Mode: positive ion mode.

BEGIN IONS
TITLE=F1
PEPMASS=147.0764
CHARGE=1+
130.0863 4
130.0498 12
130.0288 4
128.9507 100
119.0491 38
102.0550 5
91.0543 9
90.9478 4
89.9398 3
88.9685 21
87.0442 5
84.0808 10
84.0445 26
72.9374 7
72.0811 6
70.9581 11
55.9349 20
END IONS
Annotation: The ion is C5H11N2O3+. Much of the strong signal is not assigned to this ion. Observed at 22 s.

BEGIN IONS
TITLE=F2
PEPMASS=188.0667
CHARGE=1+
170.9141 18
164.9846 30
164.9079 6
156.0403 100 C5H6N3O3+ (loss of CH4O)
146.9742 3
145.0609 5 C5H9N2O3+ (loss of HNCO)
113.0345 52 C4H5N2O2+ (loss of C2H5NO2)
88.0215 12
86.0238 16 C3H4NO2+
72.9373 3
72.0812 5 C4H10N+
70.0656 4
END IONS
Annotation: C6H10N3O4+; most likely C6H9N3O4 as [M+H]+. No structure assigned. Observed at 22 s.
Structure candidates for C6H9N3O4 [M+H]+, most likely first: COCCn1c(=O)[nH]c(=O)[nH]c1=O (in silico): 0.17; other: 0.83

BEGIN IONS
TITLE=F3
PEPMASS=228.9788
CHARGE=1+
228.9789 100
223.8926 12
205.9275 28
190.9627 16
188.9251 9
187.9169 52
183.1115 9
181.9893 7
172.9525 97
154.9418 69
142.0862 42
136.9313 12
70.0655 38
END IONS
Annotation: Reads as inorganic or metal-containing ion. Observed at 22 s.

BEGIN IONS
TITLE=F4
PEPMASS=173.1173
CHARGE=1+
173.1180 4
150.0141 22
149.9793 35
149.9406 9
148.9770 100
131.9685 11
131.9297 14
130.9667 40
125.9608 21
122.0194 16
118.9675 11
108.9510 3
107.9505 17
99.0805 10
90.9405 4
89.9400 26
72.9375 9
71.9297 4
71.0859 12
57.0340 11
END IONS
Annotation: The ion is C9H17O3+. A better scan would help confirm this. Much of the strong signal is not assigned to this ion. Observed at 202 s.

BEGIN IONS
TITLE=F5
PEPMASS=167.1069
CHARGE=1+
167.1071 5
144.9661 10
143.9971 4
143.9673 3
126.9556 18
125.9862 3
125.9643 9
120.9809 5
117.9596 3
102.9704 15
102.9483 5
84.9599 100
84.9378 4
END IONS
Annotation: Best ion formula, uncertain: C10H15O2+. Another ion of the same compound would help confirm this. Much of the strong signal is not assigned to this ion. Observed at 226 s.

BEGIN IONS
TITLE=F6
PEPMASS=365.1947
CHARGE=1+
365.1945 59 precursor
321.3510 7
320.1542 10
319.1514 100 C16H24NaO5+ (loss of C2H6O)
291.1957 11 C18H27O3+ (loss of H3NaO3)
273.1850 16 C18H25O2+ (loss of H5NaO4)
231.1778 9
213.1643 8 C16H21+
165.1343 7
163.1099 7 C9H16NaO+
147.1187 7
143.0860 8 C11H11+
133.1012 12 C10H13+
119.0856 12 C9H11+
107.0857 10 C8H11+
93.0701 9 C7H9+
91.0541 8 C7H7+
81.0701 9 C6H9+
79.0544 8 C6H7+
67.0546 9 C5H7+
END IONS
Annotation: Best ion formula, uncertain: C18H30NaO6+. Observed at 243 s.

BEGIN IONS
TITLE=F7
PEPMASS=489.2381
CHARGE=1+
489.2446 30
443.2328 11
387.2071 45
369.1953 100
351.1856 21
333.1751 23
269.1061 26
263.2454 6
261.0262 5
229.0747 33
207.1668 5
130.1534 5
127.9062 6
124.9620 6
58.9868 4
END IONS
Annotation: Losses from the precursor: CH2O2 to 443.2328. Tentative formulas, best first: C21H37N4O7S+ 0.19. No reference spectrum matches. Observed at 247 s.

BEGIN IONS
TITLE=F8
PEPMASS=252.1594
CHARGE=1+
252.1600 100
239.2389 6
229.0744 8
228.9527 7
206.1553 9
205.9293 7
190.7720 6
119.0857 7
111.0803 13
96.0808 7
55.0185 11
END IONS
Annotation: The ion is C14H22NO3+. Observed at 256 s.

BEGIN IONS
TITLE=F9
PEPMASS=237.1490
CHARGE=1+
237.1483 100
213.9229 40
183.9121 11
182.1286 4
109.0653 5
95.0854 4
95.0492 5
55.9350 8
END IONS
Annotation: Reads as inorganic or metal-containing ion. Observed at 266 s.

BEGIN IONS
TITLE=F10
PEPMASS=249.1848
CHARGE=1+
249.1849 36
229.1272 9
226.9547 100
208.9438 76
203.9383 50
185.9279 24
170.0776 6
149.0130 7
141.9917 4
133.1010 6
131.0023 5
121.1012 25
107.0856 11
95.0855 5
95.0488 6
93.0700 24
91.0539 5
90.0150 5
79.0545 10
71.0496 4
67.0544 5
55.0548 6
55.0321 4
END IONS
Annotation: Best ion formula, uncertain: C16H25O2+. Much of the strong signal is not assigned to this ion. Observed at 276 s.

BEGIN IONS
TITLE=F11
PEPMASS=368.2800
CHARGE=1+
368.2804 27 precursor
309.2630 9
308.2584 100 C19H34NO2+ (loss of C2H4O2)
291.2344 5
277.2158 11 C18H29O2+ (loss of C3H9NO2)
276.2304 6
275.2018 8
259.2048 8 C18H27O+
161.1326 5 C12H17+
145.1012 5 C11H13+
133.1014 7 C10H13+
131.0852 5 C10H11+
125.0968 6 C8H13O+
121.1012 7 C9H13+
119.0856 9 C9H11+
109.1012 17 C8H13+
107.0856 18 C8H11+
105.0699 6 C8H9+
99.0802 16 C6H11O+
97.1015 5 C7H13+
97.0651 5 C6H9O+
95.0856 10 C7H11+
93.0698 8 C7H9+
81.0702 17 C6H9+
79.0544 9 C6H7+
71.0858 19 C5H11+
69.0702 18 C5H9+
67.0547 16 C5H7+
END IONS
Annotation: Best ion formula, uncertain: C21H38NO4+. Observed at 286 s.

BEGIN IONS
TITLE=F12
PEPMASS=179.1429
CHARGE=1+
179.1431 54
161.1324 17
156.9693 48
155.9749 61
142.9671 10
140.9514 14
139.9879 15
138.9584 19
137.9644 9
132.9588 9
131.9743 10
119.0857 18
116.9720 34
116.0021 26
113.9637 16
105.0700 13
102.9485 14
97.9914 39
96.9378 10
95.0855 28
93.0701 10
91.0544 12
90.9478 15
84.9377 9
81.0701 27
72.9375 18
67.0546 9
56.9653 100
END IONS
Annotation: C12H19O+; most likely C12H18O as [M+H]+. No structure assigned. Much of the strong signal is not assigned to this ion. Observed at 310 s.

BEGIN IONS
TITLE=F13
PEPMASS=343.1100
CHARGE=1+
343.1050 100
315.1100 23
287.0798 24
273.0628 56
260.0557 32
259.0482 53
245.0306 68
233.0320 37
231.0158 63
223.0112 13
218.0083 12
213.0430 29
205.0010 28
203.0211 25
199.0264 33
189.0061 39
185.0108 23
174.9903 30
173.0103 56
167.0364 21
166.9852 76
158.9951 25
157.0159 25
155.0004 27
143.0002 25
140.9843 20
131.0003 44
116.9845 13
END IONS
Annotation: Reads as calcium adduct ion (CaC17H21NO4+). Observed at 360 s.

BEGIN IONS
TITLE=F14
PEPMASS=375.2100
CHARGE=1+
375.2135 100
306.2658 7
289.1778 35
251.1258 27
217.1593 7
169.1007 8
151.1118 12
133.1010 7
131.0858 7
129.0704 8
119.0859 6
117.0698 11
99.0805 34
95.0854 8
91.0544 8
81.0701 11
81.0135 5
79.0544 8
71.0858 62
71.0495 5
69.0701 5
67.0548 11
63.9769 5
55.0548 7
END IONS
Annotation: Small ions: 169.1007 C13H13+, 151.1118 C10H15O+, 133.1010 C10H13+, 131.0858 C10H11+, 129.0704 C10H9+, 119.0859 C9H11+, 117.0698 C9H9+, 99.0805 C6H11O+, 95.0854 C7H11+, 91.0544 C7H7+, 81.0701 C6H9+, 79.0544 C6H7+, 71.0858 C5H11+, 71.0495 C4H7O+, 69.0701 C5H9+, 67.0548 C5H7+, 55.0548 C4H7+. No confident formula. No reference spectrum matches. Observed at 368 s.

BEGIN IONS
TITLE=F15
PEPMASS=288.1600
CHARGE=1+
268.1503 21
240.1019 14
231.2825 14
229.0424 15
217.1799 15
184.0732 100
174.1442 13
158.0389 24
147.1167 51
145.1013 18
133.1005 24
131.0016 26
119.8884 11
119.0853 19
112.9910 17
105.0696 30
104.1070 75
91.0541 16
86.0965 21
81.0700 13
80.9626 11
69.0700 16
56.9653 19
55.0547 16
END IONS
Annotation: Small ions: 147.1167 C11H15+, 145.1013 C11H13+, 119.0853 C9H11+, 105.0696 C8H9+, 104.1070 C5H14NO+, 91.0541 C7H7+, 86.0965 C5H12N+, 81.0700 C6H9+, 69.0700 C5H9+, 55.0547 C4H7+. Often a marker: 104.1070 (choline), 91.0541 (benzyl or tropylium); isomers are possible. No confident formula. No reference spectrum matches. Observed at 375 s.

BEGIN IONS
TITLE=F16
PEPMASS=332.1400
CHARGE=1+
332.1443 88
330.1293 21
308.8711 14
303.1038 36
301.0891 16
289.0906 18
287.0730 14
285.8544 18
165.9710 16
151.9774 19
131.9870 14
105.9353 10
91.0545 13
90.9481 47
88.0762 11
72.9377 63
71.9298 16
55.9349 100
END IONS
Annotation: Reads as iron adduct ion (FeC14H27N3ONa+). Observed at 380 s.

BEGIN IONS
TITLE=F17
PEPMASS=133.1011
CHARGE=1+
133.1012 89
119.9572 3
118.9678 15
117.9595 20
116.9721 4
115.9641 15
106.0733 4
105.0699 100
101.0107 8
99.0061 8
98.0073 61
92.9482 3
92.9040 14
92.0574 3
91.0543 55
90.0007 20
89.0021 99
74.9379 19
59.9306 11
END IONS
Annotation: The ion is C10H13+. Much of the strong signal is not assigned to this ion. Observed at 385 s.

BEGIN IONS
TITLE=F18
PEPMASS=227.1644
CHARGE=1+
205.0171 29
187.0066 33
186.0154 7
185.0100 10
159.1168 26 C12H15+ (loss of CH8O3)
154.8232 6
153.1902 7
141.8150 6
135.1169 28 C10H15+ (loss of C3H8O3)
132.9952 22
125.0961 33 C8H13O+
107.0855 14 C8H11+
97.1012 14 C7H13+
97.0646 7 C6H9O+
95.0854 26 C7H11+
93.0700 41 C7H9+
83.0859 11 C6H11+
81.0700 70 C6H9+
79.0543 11 C6H7+
71.0494 100 C4H7O+
69.0699 6 C5H9+
67.0546 43 C5H7+
55.0547 8 C4H7+
END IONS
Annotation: C13H23O3+; most likely C13H22O3 as [M+H]+. No structure assigned. Observed at 388 s.

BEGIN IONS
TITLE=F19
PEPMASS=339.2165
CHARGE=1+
226.7858 12
209.8989 14
195.1398 16
191.0021 13
183.1270 13
149.1331 25 C11H17+
135.1174 24 C10H15+
121.1013 25 C9H13+
109.1014 24 C8H13+
107.0855 28 C8H11+
97.1017 14 C7H13+
95.0858 77 C7H11+
93.0697 29 C7H9+
84.0183 13
83.0858 58 C6H11+
81.0701 100 C6H9+
79.0547 24 C6H7+
71.0777 13
71.0497 88 C4H7O+
69.0705 33 C5H9+
67.0547 59 C5H7+
57.0705 18 C4H9+
55.0548 59 C4H7+
END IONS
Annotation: Best ion formula, uncertain: C19H31O5+. Observed at 388 s.

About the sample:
Organism or sample type: Mus musculus
MS platform: Q Exactive
Extract: methanol-water (1:1)
Method: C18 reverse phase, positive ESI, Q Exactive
Sex: female
Material: ovary
Study: ABX 3D Mouse Plates 17-21
Repository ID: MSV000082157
